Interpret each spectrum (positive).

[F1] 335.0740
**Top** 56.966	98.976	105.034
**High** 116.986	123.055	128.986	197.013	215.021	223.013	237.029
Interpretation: By mass alone: 123.055 C6H7N2O+. Collision energy 27.5.

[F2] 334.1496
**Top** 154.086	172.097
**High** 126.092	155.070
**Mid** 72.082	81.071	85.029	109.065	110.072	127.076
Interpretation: Ion C14H24NO8+, likely [M+H]+ of C14H23NO8; structure open. Collision energy 27.5.
Fragment ions: 72.082: C4H10N+; 81.071: C6H9+; 85.029: C4H5O2+; 109.065: C7H9O+; 126.092: C7H12NO+; 127.076: C7H11O2+; 154.086: C8H12NO2+; 155.070: C8H11O3+; 172.097: C8H14NO3+

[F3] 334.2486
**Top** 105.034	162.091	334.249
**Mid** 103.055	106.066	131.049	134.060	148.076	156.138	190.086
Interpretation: Ion C19H32N3O2+, likely [M+H]+ of C19H31N3O2; structure open. Collision energy 27.5.
Fragment ions: 103.055: C8H7+; 105.034: C7H5O+; 106.066: C7H8N+; 131.049: C9H7O+; 134.060: C8H8NO+; 148.076: C9H10NO+; 156.138: C9H18NO+; 162.091: C10H12NO+; 190.086: C11H12NO2+; 334.249: precursor

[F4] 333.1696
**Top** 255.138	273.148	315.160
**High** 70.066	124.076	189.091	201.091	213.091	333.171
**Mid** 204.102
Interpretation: Neutral losses: H2O to 315.160, C2H4O2 to 273.148. By mass alone: 124.076 C7H10NO+. Collision energy 27.5.

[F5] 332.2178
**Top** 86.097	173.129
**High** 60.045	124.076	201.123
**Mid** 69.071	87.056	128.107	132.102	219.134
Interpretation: Tentatively Ser-Leu-Ile, CCC(C)C(NC(=O)C(CC(C)C)NC(=O)C(N)CO)C(=O)O or a related isomer (C15H29N3O5, [M+H]+). Class: Carboxylic acids and derivatives. Collision energy 27.5.
Fragment ions: 60.045: C2H6NO+; 69.071: C5H9+; 86.097: C5H12N+; 87.056: C3H7N2O+; 124.076: C7H10NO+; 128.107: C7H14NO+; 132.102: C6H14NO2+; 173.129: C8H17N2O2+; 201.123: C9H17N2O3+; 219.134: C9H19N2O4+
Possible structures for C15H29N3O5 [M+H]+ (probability): Ser-Ile-Ile, CCC(C)C(NC(=O)C(NC(=O)C(N)CO)C(C)CC)C(=O)O, p=8%; Ser-Leu-Ile, CCC(C)C(NC(=O)C(CC(C)C)NC(=O)C(N)CO)C(=O)O, p=4%; Ser-Ile-Leu, CCC(C)C(NC(=O)C(N)CO)C(=O)NC(CC(C)C)C(=O)O, p=3%; other, p=85%

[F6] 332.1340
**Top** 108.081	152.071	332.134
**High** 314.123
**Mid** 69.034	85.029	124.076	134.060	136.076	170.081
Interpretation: Tentatively Pyridoxine + O-Hex, Cc1ncc(COC2OC(CO)C(O)C(O)C2O)c(CO)c1O or a related isomer (C14H21NO8, [M+H]+). Collision energy 27.5.
Fragment ions: 69.034: C4H5O+; 85.029: C4H5O2+; 108.081: C7H10N+; 124.076: C7H10NO+; 134.060: C8H8NO+; 136.076: C8H10NO+; 152.071: C8H10NO2+; 170.081: C8H12NO3+; 314.123: C14H20NO7+ (H2O lost); 332.134: precursor
Possible structures for C14H21NO8 [M+H]+ (probability): Pyridoxine + O-Hex, Cc1ncc(COC2OC(CO)C(O)C(O)C2O)c(CO)c1O, p=24%; Cc1ncc(COCC2OC(O)C(O)C(O)C2O)c(CO)c1O, p=6%; Cc1ncc(COC2(CO)OC(CO)C(O)C2O)c(CO)c1O, p=4%; other, p=66%

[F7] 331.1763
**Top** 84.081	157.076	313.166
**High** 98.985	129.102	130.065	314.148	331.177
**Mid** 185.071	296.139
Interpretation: Ion C17H23N4O3+, likely [M+H]+ of C17H22N4O3; structure open. Collision energy 27.5.
Fragment ions: 84.081: C5H10N+; 129.102: C6H13N2O+; 130.065: C9H8N+; 157.076: C10H9N2+; 185.071: C11H9N2O+; 296.139: C17H18N3O2+ (H2O + NH3 lost); 313.166: C17H21N4O2+ (H2O lost); 331.177: precursor
Possible structures for C17H22N4O3 [M+H]+ (probability): NCCCCC1NC(=O)C2CC3(O)c4ccccc4NC3N2C1=O (in silico), p=15%; other, p=85%

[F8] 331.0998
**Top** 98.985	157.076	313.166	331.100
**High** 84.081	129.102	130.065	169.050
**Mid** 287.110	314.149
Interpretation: Neutral losses: CO2 to 287.110. By mass alone: 169.050 C8H9O4+, 130.065 C9H8N+, 129.102 C6H13N2O+. Collision energy 27.5.

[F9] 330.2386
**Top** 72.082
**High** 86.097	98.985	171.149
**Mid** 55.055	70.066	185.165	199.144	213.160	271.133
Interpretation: Ion C16H32N3O4+, likely [M+H]+ of C16H31N3O4; structure open. Collision energy 27.5.
Fragment ions: 55.055: C4H7+; 70.066: C4H8N+; 72.082: C4H10N+; 86.097: C5H12N+; 171.149: C9H19N2O+; 185.165: C10H21N2O+; 199.144: C10H19N2O2+; 213.160: C11H21N2O2+
Possible structures for C16H31N3O4 [M+H]+ (probability): Val-Val-Leu, CC(C)CC(NC(=O)C(NC(=O)C(N)C(C)C)C(C)C)C(=O)O, p=29%; Val-Val-Ile, CCC(C)C(NC(=O)C(NC(=O)C(N)C(C)C)C(C)C)C(=O)O, p=18%; other, p=53%

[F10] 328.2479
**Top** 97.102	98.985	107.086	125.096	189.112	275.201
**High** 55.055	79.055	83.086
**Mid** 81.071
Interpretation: The ion is C18H34NO4+. Collision energy 27.5.
Fragment ions: 55.055: C4H7+; 79.055: C6H7+; 81.071: C6H9+; 83.086: C6H11+; 97.102: C7H13+; 107.086: C8H11+; 125.096: C8H13O+; 189.112: C9H17O4+; 275.201: C18H27O2+ (2 H2O + NH3 lost)

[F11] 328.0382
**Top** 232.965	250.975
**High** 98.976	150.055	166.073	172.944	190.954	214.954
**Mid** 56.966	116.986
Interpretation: Reads as inorganic or metal-containing ion. Collision energy 27.5.

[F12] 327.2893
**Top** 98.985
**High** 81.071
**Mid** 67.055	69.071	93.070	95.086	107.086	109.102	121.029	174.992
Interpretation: Ion C20H39O3+, likely [M+H]+ of C20H38O3; structure open. Some main peaks are unassigned, so the spectrum may be mixed. Collision energy 27.5.

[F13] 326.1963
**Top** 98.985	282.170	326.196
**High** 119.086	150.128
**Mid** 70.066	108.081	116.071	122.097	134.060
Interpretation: By mass alone: 150.128 C10H16N+, 122.097 C8H12N+, 119.086 C9H11+, 116.071 C5H10NO2+, 108.081 C7H10N+. Collision energy 27.5.

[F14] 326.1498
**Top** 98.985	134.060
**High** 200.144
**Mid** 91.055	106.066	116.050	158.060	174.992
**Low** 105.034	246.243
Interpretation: Ion C18H20N3O3+, likely [M+H]+ of C18H19N3O3; structure open. Collision energy 27.5.
Fragment ions: 91.055: C7H7+; 105.034: C7H5O+; 106.066: C7H8N+; 116.050: C8H6N+; 134.060: C8H8NO+; 158.060: C10H8NO+; 200.144: C14H18N+

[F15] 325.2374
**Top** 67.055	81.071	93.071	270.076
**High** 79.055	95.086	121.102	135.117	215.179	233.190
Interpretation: The ion is C19H33O4+. Collision energy 27.5.
Fragment ions: 67.055: C5H7+; 79.055: C6H7+; 81.071: C6H9+; 93.071: C7H9+; 95.086: C7H11+; 121.102: C9H13+; 135.117: C10H15+; 215.179: C16H23+; 233.190: C16H25O+ (C3H8O3 lost)

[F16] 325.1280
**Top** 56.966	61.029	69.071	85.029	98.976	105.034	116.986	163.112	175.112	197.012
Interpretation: Ion formula probably C16H21O7+. Collision energy 27.5.
Fragment ions: 61.029: C2H5O2+; 69.071: C5H9+; 85.029: C4H5O2+; 105.034: C7H5O+; 163.112: C11H15O+; 175.112: C12H15O+

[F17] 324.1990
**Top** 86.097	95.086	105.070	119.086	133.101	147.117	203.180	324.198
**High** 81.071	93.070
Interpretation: Ion C18H30NO2S+, likely [M+H]+ of C18H29NO2S; structure open. Collision energy 27.5.
Fragment ions: 81.071: C6H9+; 86.097: C5H12N+; 93.070: C7H9+; 95.086: C7H11+; 105.070: C8H9+; 119.086: C9H11+; 133.101: C10H13+; 147.117: C11H15+; 203.180: C15H23+; 324.198: precursor

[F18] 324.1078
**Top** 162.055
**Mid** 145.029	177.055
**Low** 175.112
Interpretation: Ion C15H18NO7+, likely [M+H]+ of C15H17NO7; structure open. Collision energy 27.5.
Fragment ions: 145.029: C9H5O2+; 162.055: C9H8NO2+; 175.112: C12H15O+; 177.055: C10H9O3+

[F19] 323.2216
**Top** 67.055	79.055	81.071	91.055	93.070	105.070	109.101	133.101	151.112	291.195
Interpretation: A weak lead: FA 18:4;O2 methyl ester, C19H30O4, [M+H]+. Collision energy 27.5.
Fragment ions: 67.055: C5H7+; 79.055: C6H7+; 81.071: C6H9+; 91.055: C7H7+; 93.070: C7H9+; 105.070: C8H9+; 109.101: C8H13+; 133.101: C10H13+; 151.112: C10H15O+; 291.195: C18H27O3+ (CH4O lost)

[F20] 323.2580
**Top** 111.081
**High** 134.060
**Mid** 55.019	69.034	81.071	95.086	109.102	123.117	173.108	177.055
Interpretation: Ion C20H35O3+, likely [M+H]+ of C20H34O3; structure open. Collision energy 27.5.
Fragment ions: 55.019: C3H3O+; 69.034: C4H5O+; 81.071: C6H9+; 95.086: C7H11+; 109.102: C8H13+; 111.081: C7H11O+; 123.117: C9H15+

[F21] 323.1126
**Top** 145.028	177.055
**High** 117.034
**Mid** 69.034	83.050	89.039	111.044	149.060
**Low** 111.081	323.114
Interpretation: Tentatively COc1cc(C=CC(=O)OC2C(C)OC(O)C(O)C2O)ccc1O or a related isomer (C16H20O8, [M+H-H2O]+). Collision energy 27.5.
Fragment ions: 69.034: C4H5O+; 83.050: C5H7O+; 89.039: C7H5+; 111.044: C6H7O2+; 111.081: C7H11O+; 117.034: C8H5O+; 145.028: C9H5O2+; 149.060: C9H9O2+; 177.055: C10H9O3+; 323.114: precursor
Possible structures for C16H20O8 [M+H-H2O]+ (probability): COc1cc(C=CC(=O)OC2C(C)OC(O)C(O)C2O)ccc1O, p=40%; COc1cc(C=CC(=O)OC2C(O)C(C)OC(O)C2O)ccc1O, p=6%; COc1cc(C=CC(=O)OC2C(O)OC(C)C(O)C2O)ccc1O, p=6%; other, p=48%

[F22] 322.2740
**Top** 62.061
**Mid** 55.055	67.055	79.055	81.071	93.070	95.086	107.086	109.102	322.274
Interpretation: A weak lead: NAE 18:3, C20H35NO2, [M+H]+. Collision energy 27.5.
Fragment ions: 55.055: C4H7+; 62.061: C2H8NO+; 67.055: C5H7+; 79.055: C6H7+; 81.071: C6H9+; 93.070: C7H9+; 95.086: C7H11+; 107.086: C8H11+; 109.102: C8H13+; 322.274: precursor

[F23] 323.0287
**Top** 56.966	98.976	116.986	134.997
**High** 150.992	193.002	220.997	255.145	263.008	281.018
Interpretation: Reads as calcium adduct ion (CaC9H15O10+). Collision energy 27.5.

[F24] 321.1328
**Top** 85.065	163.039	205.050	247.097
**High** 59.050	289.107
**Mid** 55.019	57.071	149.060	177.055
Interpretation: Ion formula probably C17H21O6+. Collision energy 27.5.
Fragment ions: 55.019: C3H3O+; 57.071: C4H9+; 59.050: C3H7O+; 85.065: C5H9O+; 149.060: C9H9O2+; 163.039: C9H7O3+; 177.055: C10H9O3+; 205.050: C11H9O4+; 247.097: C14H15O4+ (C3H6O2 lost); 289.107: C16H17O5+ (CH4O lost)

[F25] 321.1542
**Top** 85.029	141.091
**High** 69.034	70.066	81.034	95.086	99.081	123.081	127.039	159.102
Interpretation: Neutral losses: C6H10O5 to 159.102, C6H12O6 to 141.091. By mass alone: 159.102 C8H15O3+, 141.091 C8H13O2+, 127.039 C6H7O3+, 123.081 C8H11O+, 95.086 C7H11+, 81.034 C5H5O+. Collision energy 27.5.

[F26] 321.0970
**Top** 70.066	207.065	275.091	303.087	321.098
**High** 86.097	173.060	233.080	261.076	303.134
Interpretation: Neutral losses: H2O to 303.087, CH2O2 to 275.091, C2H4O2 to 261.076. By mass alone: 86.097 C5H12N+. Collision energy 27.5.

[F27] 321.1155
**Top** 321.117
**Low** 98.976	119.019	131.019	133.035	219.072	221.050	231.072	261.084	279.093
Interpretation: Unknown. Collision energy 27.5.

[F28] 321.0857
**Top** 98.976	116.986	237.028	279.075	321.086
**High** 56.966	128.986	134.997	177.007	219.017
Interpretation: Reads as calcium adduct ion (CaC11H21O8+). Collision energy 27.5.

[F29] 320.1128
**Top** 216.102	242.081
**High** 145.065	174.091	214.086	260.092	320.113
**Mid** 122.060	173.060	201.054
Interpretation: Ion formula probably C16H18NO6+. Collision energy 27.5.
Fragment ions: 122.060: C7H8NO+; 145.065: C10H9O+; 173.060: C11H9O2+; 174.091: C11H12NO+; 201.054: C12H9O3+; 214.086: C13H12NO2+; 216.102: C13H14NO2+; 242.081: C14H12NO3+ (C2H6O3 lost); 260.092: C14H14NO4+ (C2H4O2 lost); 320.113: precursor

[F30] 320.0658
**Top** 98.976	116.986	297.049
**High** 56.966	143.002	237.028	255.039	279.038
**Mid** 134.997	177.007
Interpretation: Reads as calcium adduct ion (CaC10H18NO8+). Collision energy 27.5.

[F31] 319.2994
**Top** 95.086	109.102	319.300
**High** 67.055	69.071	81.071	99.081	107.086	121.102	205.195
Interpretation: Ion C22H39O+, likely [M+H-H2O]+ of C22H40O2; structure open. Collision energy 27.5.
Fragment ions: 67.055: C5H7+; 69.071: C5H9+; 81.071: C6H9+; 95.086: C7H11+; 99.081: C6H11O+; 107.086: C8H11+; 109.102: C8H13+; 121.102: C9H13+; 205.195: C15H25+; 319.300: precursor

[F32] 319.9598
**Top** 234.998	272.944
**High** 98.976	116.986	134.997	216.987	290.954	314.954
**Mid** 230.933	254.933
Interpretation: Reads as inorganic or metal-containing ion. Collision energy 27.5.

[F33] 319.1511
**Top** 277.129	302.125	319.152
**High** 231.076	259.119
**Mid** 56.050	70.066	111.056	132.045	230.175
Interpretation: Neutral losses: NH3 to 302.125. Formula candidates: C14H19N6O3+ 0.83. The first would be C14H18N6O3 as [M+H]+. If C14H19N6O3+: assigned ions: 302.125 C14H16N5O3+, 277.129 C13H17N4O3+, 259.119 C13H15N4O2+, 231.076 C12H11N2O3+, 132.045 C8H6NO+, 111.056 C5H7N2O+, 70.066 C4H8N+, 56.050 C3H6N+. Collision energy 27.5.

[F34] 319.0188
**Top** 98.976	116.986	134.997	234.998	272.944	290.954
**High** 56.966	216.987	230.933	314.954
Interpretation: Reads as calcium adduct ion (CaC13H13NO4S+). Collision energy 27.5.

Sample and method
Organism listed for the study: Citrus trifoliata
Acquired on: Q Exactive
Data set: Reference metabolome of Citrus trifoliata, several tissues, redundant spectra removed
